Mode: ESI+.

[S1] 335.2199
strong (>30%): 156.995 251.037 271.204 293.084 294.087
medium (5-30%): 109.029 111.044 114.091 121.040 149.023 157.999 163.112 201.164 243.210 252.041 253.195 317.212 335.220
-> Fragment formulas: 253.195 C19H25+, 163.112 C11H15O+, 149.023 C8H5O3+. Best ion formula, uncertain: C20H31O4+. Much of the strong signal is not assigned to this ion. tR 8.9 min.

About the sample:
Listed for the study as a whole: Bacteria, Fungi
Acquired on: Q Exactive Plus
Study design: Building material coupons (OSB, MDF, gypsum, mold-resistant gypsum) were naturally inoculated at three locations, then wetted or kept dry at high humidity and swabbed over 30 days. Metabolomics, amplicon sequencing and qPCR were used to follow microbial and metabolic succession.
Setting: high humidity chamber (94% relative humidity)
Material: building material coupon swab
Study: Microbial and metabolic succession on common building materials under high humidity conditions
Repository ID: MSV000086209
